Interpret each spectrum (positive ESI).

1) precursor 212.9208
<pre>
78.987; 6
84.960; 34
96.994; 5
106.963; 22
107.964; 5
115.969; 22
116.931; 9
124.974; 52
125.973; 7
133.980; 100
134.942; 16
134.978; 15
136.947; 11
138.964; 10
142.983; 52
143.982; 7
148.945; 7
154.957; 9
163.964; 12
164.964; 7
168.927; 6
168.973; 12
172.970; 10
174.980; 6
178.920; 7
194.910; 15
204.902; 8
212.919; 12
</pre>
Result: Likely inorganic or metal-containing ion. Estimated probability 0.80. Retention time: 94 s.

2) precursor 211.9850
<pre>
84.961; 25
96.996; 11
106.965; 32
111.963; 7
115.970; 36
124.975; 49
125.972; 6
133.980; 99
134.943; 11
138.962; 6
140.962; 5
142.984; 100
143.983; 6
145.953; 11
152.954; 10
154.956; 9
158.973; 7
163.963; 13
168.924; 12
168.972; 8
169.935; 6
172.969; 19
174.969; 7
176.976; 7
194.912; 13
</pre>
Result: Likely inorganic or metal-containing ion. Estimated probability 0.80. Retention time: 101 s.

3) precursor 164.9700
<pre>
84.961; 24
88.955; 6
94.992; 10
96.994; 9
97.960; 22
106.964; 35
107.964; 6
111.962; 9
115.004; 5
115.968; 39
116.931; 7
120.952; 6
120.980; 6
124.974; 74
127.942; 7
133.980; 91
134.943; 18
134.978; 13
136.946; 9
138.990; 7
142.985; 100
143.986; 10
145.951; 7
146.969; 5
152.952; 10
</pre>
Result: Likely inorganic or metal-containing ion. Estimated probability 0.80. Retention time: 146 s.

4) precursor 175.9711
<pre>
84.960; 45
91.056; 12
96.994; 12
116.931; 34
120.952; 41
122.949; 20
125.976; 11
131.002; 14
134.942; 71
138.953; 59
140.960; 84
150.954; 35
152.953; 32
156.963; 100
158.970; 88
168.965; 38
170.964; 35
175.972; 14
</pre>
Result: Likely inorganic or metal-containing ion. Estimated probability 0.80. Retention time: 154 s.

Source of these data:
MS platform: maXis
Run type: blank
Method: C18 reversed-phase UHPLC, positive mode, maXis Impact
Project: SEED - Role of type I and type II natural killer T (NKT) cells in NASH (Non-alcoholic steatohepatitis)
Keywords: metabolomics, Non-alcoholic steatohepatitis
